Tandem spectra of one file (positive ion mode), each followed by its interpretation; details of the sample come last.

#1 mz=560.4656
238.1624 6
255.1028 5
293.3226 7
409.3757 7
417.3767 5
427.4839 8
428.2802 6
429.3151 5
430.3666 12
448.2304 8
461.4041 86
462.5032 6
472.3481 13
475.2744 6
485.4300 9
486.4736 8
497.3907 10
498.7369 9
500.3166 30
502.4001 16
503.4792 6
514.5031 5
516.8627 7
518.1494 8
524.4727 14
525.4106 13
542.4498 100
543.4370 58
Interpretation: Ion formula probably C35H62NO4+. tR 4966 s.

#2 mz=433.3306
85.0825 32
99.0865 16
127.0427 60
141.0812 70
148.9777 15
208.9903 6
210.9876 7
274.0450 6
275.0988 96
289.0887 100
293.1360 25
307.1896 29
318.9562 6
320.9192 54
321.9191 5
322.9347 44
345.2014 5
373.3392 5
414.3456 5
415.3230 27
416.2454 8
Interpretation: Ion formula probably C27H45O4+. Much of the strong signal is not assigned to this ion. tR 5015 s.

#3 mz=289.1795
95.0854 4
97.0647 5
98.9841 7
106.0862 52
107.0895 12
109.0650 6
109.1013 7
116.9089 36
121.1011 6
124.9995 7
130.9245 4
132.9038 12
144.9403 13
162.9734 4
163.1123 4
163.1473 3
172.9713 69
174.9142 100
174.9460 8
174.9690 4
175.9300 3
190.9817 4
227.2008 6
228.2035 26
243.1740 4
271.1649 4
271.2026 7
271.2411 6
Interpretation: Small ions: 121.1011 C9H13+, 109.1013 C8H13+, 109.0650 C7H9O+, 97.0647 C6H9O+. No formula scored well. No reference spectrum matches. tR 5045 s.

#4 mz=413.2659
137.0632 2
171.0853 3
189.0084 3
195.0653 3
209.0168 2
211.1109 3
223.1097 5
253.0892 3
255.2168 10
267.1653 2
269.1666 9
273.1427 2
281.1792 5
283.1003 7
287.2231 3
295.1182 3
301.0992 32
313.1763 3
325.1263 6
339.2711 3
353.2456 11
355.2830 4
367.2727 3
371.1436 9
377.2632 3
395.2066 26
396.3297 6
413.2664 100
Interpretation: Ion formula probably C24H38NaO4+. tR 5192 s.

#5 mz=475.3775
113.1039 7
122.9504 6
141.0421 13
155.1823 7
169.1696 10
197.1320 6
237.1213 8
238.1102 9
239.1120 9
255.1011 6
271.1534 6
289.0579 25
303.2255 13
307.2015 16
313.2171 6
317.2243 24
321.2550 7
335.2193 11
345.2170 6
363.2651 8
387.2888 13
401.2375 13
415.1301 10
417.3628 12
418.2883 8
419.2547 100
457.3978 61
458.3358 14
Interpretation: Ion formula probably C30H51O4+. This ion alone may not settle the call. Much of the strong signal is not assigned to this ion. tR 5232 s.

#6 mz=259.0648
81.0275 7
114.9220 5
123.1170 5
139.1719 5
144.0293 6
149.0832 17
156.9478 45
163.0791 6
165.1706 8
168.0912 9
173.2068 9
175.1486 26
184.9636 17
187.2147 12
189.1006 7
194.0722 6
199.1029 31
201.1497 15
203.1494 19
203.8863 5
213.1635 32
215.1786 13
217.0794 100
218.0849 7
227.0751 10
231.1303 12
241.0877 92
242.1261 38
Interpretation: Small ions: 123.1170 C9H15+. No formula scored well. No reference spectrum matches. tR 5235 s.

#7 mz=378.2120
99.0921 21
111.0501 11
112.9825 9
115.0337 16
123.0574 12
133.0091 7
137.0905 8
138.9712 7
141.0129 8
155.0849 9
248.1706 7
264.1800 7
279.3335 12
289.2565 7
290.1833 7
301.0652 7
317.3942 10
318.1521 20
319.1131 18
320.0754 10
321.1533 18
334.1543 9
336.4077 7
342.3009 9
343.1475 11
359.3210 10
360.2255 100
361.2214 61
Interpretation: Small ions: 155.0849 C12H11+, 99.0921 C5H11N2+. No formula scored well. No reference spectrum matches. tR 5250 s.

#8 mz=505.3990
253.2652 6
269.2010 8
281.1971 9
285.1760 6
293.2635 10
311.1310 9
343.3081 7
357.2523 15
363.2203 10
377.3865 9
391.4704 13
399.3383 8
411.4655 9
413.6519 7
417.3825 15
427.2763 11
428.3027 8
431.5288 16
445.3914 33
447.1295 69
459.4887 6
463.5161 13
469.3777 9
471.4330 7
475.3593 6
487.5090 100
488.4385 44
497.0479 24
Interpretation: Ion formula probably C30H53N2O4+. A better scan would help confirm this. Much of the strong signal is not assigned to this ion. tR 5258 s.

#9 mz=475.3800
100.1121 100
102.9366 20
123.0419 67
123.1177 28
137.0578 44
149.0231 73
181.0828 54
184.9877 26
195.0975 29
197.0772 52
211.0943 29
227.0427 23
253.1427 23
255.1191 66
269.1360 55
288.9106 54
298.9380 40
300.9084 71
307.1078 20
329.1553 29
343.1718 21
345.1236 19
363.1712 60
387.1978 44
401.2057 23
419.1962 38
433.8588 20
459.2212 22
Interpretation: Small ions: 100.1121 C6H14N+. No formula scored well. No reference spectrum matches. tR 5355 s.

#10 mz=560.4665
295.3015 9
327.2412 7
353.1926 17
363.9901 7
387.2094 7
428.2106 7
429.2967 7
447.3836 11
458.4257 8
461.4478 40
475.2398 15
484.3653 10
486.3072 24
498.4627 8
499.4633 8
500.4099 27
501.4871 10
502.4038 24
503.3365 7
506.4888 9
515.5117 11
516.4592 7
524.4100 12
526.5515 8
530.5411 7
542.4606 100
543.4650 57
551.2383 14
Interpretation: Ion formula probably C35H62NO4+. tR 5401 s.

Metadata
Organism: Mus musculus
MS platform: LTQ Orbitrap Velos
Study design: Mouse lungs were collected after infection with wild-type H7N9 influenza virus, mutant H7N9 viruses or mock inoculum. Lipidomics was measured at 1, 2, 4 and 7 days post infection to follow the host lipid response over time.
Preparation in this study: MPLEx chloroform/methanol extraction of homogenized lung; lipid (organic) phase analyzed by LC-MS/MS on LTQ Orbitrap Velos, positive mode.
Run details: material: lung; time: 2 days; method: lipidomics LC-MS/MS positive mode, LTQ Orbitrap Velos
Dataset: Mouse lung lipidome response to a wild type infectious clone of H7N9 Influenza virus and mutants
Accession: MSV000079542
